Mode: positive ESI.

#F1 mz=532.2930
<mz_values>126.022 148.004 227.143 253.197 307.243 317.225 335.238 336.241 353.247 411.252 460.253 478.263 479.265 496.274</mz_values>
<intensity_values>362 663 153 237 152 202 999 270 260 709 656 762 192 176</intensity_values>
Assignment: Peaks explained: 478.263 C26H40NO5S+, 460.253 C26H38NO4S+, 335.238 C24H31O+. Tentative composition C26H46NO8S+. Confidence 0.57. Elutes at 4.3 min.

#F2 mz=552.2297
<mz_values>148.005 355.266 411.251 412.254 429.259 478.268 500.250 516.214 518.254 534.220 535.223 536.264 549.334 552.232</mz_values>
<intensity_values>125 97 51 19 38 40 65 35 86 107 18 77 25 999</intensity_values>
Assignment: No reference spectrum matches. No formula scored well. Losses from the precursor: H2O to 534.220. Elutes at 4.3 min.

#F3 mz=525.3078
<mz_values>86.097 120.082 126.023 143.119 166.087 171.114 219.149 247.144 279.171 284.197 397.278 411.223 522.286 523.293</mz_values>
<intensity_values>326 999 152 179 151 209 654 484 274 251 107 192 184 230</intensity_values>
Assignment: C29H41N4O5+; most likely C29H40N4O5 as [M+H]+. No structure assigned. Confidence 0.77. Elutes at 4.3 min.
Possible structures for C29H40N4O5 [M+H]+ (probability): 0.08 CC(C)CC(NC(=O)C(NC(=O)C(N)Cc1ccccc1)C(C)C)C(=O)NC(Cc1ccccc1)C(=O)O (in silico) | 0.03 CCC(C)C(NC(=O)C(NC(=O)C(N)Cc1ccccc1)C(C)C)C(=O)NC(Cc1ccccc1)C(=O)O (in silico) | 0.89 none of these

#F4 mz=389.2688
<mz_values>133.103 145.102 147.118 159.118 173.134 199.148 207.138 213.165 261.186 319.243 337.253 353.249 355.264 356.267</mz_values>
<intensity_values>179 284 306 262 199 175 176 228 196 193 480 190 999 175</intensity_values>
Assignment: Ion formula C24H37O4+; adduct and structure open. Class: Steroids and steroid derivatives. Confidence 1.00. Elutes at 4.4 min.

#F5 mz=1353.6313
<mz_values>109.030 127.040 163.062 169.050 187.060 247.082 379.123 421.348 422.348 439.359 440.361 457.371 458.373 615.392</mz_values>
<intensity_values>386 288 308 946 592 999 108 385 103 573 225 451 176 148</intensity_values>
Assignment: C63H101O31+; most likely C63H100O31 as [M+H]+. No structure assigned. Class: Organooxygen compounds. Confidence 0.89. Elutes at 4.4 min.
Possible structures for C63H100O31 [M+H]+ (probability): 0.07 CC(=O)OCC1OC(OC2C(O)COC(OC3C(O)C(C)(C)CC4C5=CCC6C7(C)CCC(OC8OC(C(=O)O)C(O)C(O)C8OC8OC(CO)C(O)C(O)C8OC8OC(CO)C(O)C(O)C8O)C(C)(CO)C7CCC6(C)C5(C)CCC43C)C2O)C(O)C(O)C1OC(C)=O (in silico) | 0.05 CC(=O)OCC1OC(OC2C(O)COC(OC3C(O)C(C)(C)CC4C5=CCC6C7(C)CCC(OC8OC(C(=O)O)C(O)C(O)C8OC8OC(CO)C(O)C(O)C8OC8OC(CO)C(O)C(O)C8O)C(C)(CO)C7CCC6(C)C5(C)CCC43C)C2O)C(O)C(OC(C)=O)C1O (in silico) | 0.88 none of these

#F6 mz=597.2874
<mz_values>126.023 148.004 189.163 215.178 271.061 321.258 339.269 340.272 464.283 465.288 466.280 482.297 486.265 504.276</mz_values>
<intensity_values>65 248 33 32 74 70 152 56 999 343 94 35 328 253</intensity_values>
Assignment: [M+NH4]+ of C26H45NO9S2; probably taurodeoxycholic acid 3-sulfate, CC(CCC(=O)NCCS(=O)(=O)O)C1CCC2C3CCC4CC(OS(=O)(=O)O)CCC4(C)C3CC(O)C12C or a near isomer. Class: Steroids and steroid derivatives. Confidence 0.80. Elutes at 4.4 min.
Possible structures for C26H45NO9S2 [M+NH4]+ (probability): 0.46 taurodeoxycholic acid 3-sulfate, CC(CCC(=O)NCCS(=O)(=O)O)C1CCC2C3CCC4CC(OS(=O)(=O)O)CCC4(C)C3CC(O)C12C | 0.21 Taurochenodeoxycholic acid 3-sulfate, CC(CCC(=O)NCCS(=O)(=O)O)C1CCC2C3C(O)CC4CC(OS(=O)(=O)O)CCC4(C)C3CCC12C | 0.04 Taurochenodeoxycholic acid 7-sulfate, CC(CCC(=O)NCCS(=O)(=O)O)C1CCC2C3C(OS(=O)(=O)O)CC4CC(O)CCC4(C)C3CCC12C | 0.29 none of these

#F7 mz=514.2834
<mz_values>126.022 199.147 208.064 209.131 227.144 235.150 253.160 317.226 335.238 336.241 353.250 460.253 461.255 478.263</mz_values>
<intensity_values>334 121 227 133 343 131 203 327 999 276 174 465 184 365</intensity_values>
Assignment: [M+H]+ of C26H43NO7S; best candidate, uncertain: 7-oxo-taurodeoxycholate, CC(CCC(=O)NCCS(=O)(=O)O)C1CCC2C3C(=O)CC4CC(O)CCC4(C)C3CC(O)C12C. Class: Steroids and steroid derivatives. Confidence 0.52. Elutes at 4.5 min.
Possible structures for C26H43NO7S [M+H]+ (probability): 0.52 7-oxo-taurodeoxycholate, CC(CCC(=O)NCCS(=O)(=O)O)C1CCC2C3C(=O)CC4CC(O)CCC4(C)C3CC(O)C12C | 0.48 none of these

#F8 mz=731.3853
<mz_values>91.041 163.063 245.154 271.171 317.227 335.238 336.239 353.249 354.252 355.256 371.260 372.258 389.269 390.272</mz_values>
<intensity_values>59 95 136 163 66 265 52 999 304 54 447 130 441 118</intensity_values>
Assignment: C36H59O15+; most likely C36H58O15 as [M+H]+. No structure assigned. Class: Steroids and steroid derivatives. Confidence 0.82. Elutes at 4.5 min.
Possible structures for C36H58O15 [M+H]+ (probability): 0.07 CC(CCC(=O)O)C1CCC2C3C(O)CC4CC(OC5OC(CO)C(OC6OC(CO)C(O)C(O)C6O)C(O)C5O)CCC4(C)C3CC(=O)C12C (in silico) | 0.04 CC(CCC(=O)OC1OC(COC2OC(CO)C(O)C(O)C2O)C(O)C(O)C1O)C1CCC2C3C(=O)CC4CC(O)CCC4(C)C3CC(O)C12C (in silico) | 0.89 none of these

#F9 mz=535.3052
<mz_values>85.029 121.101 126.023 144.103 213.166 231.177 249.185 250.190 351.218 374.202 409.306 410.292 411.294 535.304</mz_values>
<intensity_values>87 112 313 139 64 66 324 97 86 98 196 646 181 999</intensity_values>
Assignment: Tentative composition C25H47N2O8S+. Confidence 0.64. Elutes at 4.5 min.
Possible structures for C25H46N2O8S [M+H]+ (probability): 0.22 C[N+](C)(C)CC(CC(=O)[O-])OC(=O)CCCCCCCC=CCCCCCC(=O)NCCS(=O)(=O)O (in silico) | 0.78 none of these

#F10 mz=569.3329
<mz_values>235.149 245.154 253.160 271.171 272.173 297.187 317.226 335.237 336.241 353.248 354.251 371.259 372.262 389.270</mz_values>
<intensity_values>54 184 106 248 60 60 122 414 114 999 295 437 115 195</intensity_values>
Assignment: Fragment formulas: 389.270 C24H37O4+, 371.259 C24H35O3+, 271.171 C18H23O2+. C30H49O10+; most likely C30H48O10 as [M+H]+. No structure assigned. Much of the strong signal is not assigned to this ion. Elutes at 4.5 min.

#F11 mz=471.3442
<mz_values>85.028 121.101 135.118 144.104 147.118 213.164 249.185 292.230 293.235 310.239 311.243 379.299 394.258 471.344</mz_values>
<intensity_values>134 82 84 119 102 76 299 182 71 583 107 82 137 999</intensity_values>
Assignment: Assigned ions: 310.239 C18H32NO3+, 292.230 C18H30NO2+, 249.185 C16H25O2+, 85.028 C4H5O2+. Tentative composition C25H47N2O6+. Confidence 0.65. Elutes at 4.6 min.

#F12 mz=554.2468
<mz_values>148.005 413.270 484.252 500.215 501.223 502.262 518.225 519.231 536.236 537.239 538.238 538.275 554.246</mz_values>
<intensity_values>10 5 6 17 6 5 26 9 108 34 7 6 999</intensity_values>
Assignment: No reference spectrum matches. No formula scored well. Losses from the precursor: H2O to 536.236, 3 H2O to 500.215. Elutes at 4.6 min.

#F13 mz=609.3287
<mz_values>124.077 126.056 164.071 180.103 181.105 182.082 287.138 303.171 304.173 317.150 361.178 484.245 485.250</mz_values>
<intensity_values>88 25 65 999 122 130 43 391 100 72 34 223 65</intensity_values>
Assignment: Fragments: 484.245 C26H34N3O6+, 317.150 C17H21N2O4+, 303.171 C17H23N2O3+, 182.082 C9H12NO3+, 180.103 C10H14NO2+, 164.071 C9H10NO2+. C33H45N4O7+; most likely C33H44N4O7 as [M+H]+. No structure assigned. Class: Tetrapyrroles and derivatives. Confidence 0.86. Elutes at 4.6 min.
Possible structures for C33H44N4O7 [M+H]+ (probability): 0.30 CCC1=C(C)C(Cc2[nH]c(Cc3[nH]c(CC4NC(=O)C(C)=C4CCO)c(C)c3CCC(=O)O)c(CCC(=O)O)c2C)NC1=O | 0.04 CC=C1C(=O)NC(Cc2[nH]c(Cc3[nH]c(=CC4NC(=O)C(C)C4CC)c(=CO)c3CCC(=O)O)c(CCC(=O)O)c2C)C1C | 0.04 CCC1C(=O)NC(Cc2[nH]c(Cc3[nH]c(C=C4NC(=O)C(C)C4CC)c(C)c3CCC(=O)O)c(CCC(=O)O)c2C)C1=CO | 0.62 none of these

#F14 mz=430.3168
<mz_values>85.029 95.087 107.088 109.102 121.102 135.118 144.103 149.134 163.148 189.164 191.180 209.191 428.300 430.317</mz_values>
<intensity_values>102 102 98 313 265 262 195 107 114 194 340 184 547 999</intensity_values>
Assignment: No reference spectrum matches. No formula scored well. By mass alone: 135.118 C10H15+, 121.102 C9H13+, 109.102 C8H13+. Elutes at 4.6 min.

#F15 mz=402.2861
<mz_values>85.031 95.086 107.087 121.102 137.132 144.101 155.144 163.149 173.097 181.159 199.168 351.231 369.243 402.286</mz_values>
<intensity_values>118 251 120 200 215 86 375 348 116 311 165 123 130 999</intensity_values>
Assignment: C21H40NO6+; most likely C21H39NO6 as [M+H]+. No structure assigned. Confidence 0.84. Elutes at 4.6 min.

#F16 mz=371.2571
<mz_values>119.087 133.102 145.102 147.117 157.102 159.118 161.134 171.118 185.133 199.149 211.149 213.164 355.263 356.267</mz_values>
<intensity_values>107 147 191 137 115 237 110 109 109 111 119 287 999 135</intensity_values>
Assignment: Assigned ions: 213.164 C16H21+, 159.118 C12H15+, 145.102 C11H13+. Ion formula C24H35O3+; adduct and structure open. Class: Steroids and steroid derivatives. Confidence 1.00. Elutes at 4.6 min.

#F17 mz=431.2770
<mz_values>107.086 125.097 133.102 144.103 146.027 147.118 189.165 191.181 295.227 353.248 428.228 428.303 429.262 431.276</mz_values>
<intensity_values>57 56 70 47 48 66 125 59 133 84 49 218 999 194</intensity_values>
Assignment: Ion formula C26H39O5+; adduct and structure open. Possibly formed in the source. Elutes at 4.7 min.

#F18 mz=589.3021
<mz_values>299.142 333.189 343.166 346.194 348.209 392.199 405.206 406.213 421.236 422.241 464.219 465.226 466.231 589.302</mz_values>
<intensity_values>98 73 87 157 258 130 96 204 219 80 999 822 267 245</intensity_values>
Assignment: C33H41N4O6+; most likely C33H40N4O6 as [M+H]+. No structure assigned. Class: Tetrapyrroles and derivatives. Confidence 0.86. Elutes at 4.7 min.
Possible structures for C33H40N4O6 [M+H]+ (probability): 0.13 CC=C1C(=CC2=NC(=Cc3[nH]c(CC4NC(=O)C(CC)=C4C)c(C)c3CCC(=O)O)C(CCC(=O)O)=C2C)NC(=O)C1C (in silico) | 0.87 none of these

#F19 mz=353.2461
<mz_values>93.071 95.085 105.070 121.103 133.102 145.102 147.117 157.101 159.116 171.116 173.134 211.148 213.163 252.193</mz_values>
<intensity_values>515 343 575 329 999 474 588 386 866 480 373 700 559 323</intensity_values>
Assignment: Tentative composition C24H33O2+. This scan alone may not settle the call. Confidence 0.87. Elutes at 4.8 min.

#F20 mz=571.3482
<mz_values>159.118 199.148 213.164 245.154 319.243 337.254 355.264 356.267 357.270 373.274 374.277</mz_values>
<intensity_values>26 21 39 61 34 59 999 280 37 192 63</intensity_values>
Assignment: Fragment formulas: 373.274 C24H37O3+, 245.154 C16H21O2+. Ion formula C30H51O10+; adduct and structure open. Much of the strong signal is not assigned to this ion. Elutes at 4.8 min.

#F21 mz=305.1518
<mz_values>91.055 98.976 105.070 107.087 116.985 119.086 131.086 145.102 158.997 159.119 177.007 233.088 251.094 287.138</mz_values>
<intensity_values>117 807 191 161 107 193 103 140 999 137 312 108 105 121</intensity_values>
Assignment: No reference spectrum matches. No formula scored well. By mass alone: 145.102 C11H13+, 119.086 C9H11+, 105.070 C8H9+. Elutes at 4.8 min.

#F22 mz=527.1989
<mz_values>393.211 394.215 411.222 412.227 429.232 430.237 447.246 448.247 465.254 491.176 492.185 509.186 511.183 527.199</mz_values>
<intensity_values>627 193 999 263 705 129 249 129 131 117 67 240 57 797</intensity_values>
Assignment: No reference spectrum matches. Formula candidates: C23H35N4O6S2+ 0.11. Elutes at 4.8 min.

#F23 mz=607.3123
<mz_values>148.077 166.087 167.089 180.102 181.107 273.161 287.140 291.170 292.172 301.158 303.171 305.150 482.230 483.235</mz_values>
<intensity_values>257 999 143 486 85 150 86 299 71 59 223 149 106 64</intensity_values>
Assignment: Tentative composition C33H43N4O7+. Class: Tetrapyrroles and derivatives. Confidence 0.88. Elutes at 4.9 min.

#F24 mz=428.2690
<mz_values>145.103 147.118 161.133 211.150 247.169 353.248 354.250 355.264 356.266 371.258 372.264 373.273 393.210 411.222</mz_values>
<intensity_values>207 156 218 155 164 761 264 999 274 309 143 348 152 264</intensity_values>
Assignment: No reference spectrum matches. No formula scored well. By mass alone: 161.133 C12H17+, 147.118 C11H15+, 145.103 C11H13+. Elutes at 4.9 min.

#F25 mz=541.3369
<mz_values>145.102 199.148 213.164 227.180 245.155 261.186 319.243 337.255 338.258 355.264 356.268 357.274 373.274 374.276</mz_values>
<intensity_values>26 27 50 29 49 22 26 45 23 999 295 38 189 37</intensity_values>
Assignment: C29H49O9+; most likely C29H48O9 as [M+H]+. No structure assigned. Much of the strong signal is not assigned to this ion. Elutes at 5.1 min.

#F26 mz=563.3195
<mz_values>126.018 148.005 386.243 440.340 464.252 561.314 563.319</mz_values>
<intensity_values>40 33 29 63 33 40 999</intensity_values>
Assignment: Ion formula C29H48NaO9+; adduct and structure open. This ion alone may not settle the call. Elutes at 5.1 min.

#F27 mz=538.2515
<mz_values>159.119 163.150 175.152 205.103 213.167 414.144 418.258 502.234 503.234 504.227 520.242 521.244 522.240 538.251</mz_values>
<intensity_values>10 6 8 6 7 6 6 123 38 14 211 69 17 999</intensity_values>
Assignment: Tentative composition C30H34F2N3O4+. This scan alone may not settle the call. Confidence 0.85. Elutes at 5.1 min.
Possible structures for C30H33F2N3O4 [M+H]+ (probability): 0.23 CC(C)(O)c1ccc(CN2CCC(c3ccc4ncc(C5CCC(=O)NC5=O)cc4c3F)C(C)(O)C2)cc1F | 0.05 Cc1cccc(C(F)F)c1Oc1ccc(C(C)(C)O)cc1-c1cn(C)c(=O)c2[nH]c(C(=O)NC(C)(C)C)cc12 | 0.72 none of these

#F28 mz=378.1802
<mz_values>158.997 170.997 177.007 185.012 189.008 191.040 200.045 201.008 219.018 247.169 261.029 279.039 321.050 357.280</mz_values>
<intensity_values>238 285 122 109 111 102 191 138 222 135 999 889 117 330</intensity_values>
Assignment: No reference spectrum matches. No formula scored well. Elutes at 5.1 min.

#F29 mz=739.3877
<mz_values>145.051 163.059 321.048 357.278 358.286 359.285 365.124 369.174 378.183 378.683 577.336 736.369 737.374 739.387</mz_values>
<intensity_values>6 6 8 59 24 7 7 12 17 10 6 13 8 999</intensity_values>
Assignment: Tentative composition C36H60NaO14+. Confidence 0.54. Elutes at 5.1 min.

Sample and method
Species: Acinonyx jubatus
Acquired on: maXis
Run details: health: healthy; treatment: Special Beef diet; material: feces
Dataset: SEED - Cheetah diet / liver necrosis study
